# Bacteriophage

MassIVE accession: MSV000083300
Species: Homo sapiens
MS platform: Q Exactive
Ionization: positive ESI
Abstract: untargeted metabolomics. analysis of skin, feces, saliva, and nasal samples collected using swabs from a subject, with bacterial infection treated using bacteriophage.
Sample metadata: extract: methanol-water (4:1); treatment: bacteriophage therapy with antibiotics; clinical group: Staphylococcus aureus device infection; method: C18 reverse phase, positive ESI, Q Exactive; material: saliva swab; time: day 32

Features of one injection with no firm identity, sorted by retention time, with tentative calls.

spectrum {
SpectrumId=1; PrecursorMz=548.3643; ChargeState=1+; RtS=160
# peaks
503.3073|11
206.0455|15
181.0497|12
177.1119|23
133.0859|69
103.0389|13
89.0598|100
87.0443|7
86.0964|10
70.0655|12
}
Ion formula probably C24H54NO12+. (p = 0.66).
Annotated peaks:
  70.0655 = C4H8N+
  86.0964 = C5H12N+
  87.0443 = C4H7O2+
  89.0598 = C4H9O2+
  103.0389 = C4H7O3+
  133.0859 = C6H13O3+
  177.1119 = C8H17O4+
  181.0497 = C9H9O4+
  206.0455 = C10H8NO4+
  503.3073 = C22H47O12+ (loss of C2H7N)

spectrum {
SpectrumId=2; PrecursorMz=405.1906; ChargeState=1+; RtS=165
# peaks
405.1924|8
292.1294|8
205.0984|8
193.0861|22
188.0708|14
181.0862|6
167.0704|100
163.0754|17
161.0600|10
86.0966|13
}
Low-mass fragments fit 86.0966 C5H12N+.

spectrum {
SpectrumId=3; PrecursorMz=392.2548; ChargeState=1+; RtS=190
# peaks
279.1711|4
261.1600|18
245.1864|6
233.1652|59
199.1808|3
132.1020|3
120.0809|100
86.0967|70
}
[M+H]+ of C21H33N3O4; a weak lead is Phe-Leu-Ile, CCC(C)C(NC(=O)C(CC(C)C)NC(=O)C(N)Cc1ccccc1)C(=O)O or something close to it. Class: Polypeptides. (p = 0.52).
Annotated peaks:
  86.0967 = C5H12N+
  120.0809 = C8H10N+
  233.1652 = C14H21N2O+
  245.1864 = C12H25N2O3+
  261.1600 = C15H21N2O2+

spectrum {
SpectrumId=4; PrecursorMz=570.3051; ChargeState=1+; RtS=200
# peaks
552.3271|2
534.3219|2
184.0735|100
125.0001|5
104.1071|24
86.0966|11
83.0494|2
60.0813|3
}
Low-mass fragments fit 104.1071 C5H14NO+, 86.0966 C5H12N+. Ranked ion formulas (unconfirmed): C32H44NO8+, score 0.09.

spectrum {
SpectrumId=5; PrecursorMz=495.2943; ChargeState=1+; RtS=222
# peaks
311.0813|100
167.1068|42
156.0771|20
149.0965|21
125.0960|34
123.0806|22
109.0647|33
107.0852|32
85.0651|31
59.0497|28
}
Low-mass fragments fit 156.0771 C6H10N3O2+, 149.0965 C10H13O+, 125.0960 C8H13O+, 123.0806 C8H11O+, 109.0647 C7H9O+, 107.0852 C8H11+, 85.0651 C5H9O+, 59.0497 C3H7O+.

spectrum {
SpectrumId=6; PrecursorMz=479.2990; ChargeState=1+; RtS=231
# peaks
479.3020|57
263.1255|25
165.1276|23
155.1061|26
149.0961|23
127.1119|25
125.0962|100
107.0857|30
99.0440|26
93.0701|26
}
Low-mass fragments fit 165.1276 C11H17O+, 149.0961 C10H13O+, 127.1119 C8H15O+, 125.0962 C8H13O+, 107.0857 C8H11+, 99.0440 C5H7O2+, 93.0701 C7H9+. Ranked ion formulas (unconfirmed): C27H43O7+, score 0.16.

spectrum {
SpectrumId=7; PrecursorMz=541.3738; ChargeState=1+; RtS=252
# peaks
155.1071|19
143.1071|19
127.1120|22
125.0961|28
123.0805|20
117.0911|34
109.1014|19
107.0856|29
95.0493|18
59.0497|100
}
Ion formula probably C30H53O8+. (p = 0.56).
Annotated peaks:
  59.0497 = C3H7O+
  95.0493 = C6H7O+
  107.0856 = C8H11+
  109.1014 = C8H13+
  117.0911 = C6H13O2+
  123.0805 = C8H11O+
  125.0961 = C8H13O+
  127.1120 = C8H15O+
  143.1071 = C8H15O2+
  155.1071 = C9H15O2+

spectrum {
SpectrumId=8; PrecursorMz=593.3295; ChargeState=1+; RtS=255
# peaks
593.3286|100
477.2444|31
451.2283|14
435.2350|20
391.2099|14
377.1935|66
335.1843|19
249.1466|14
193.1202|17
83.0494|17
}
Low-mass fragments fit 83.0494 C5H7O+.

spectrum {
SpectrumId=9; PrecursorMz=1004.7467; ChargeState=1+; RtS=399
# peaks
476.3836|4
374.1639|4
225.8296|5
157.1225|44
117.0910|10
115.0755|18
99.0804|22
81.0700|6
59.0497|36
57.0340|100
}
Low-mass fragments fit 157.1225 C9H17O2+, 117.0910 C6H13O2+, 115.0755 C6H11O2+, 99.0804 C6H11O+, 81.0700 C6H9+, 59.0497 C3H7O+, 57.0340 C3H5O+.
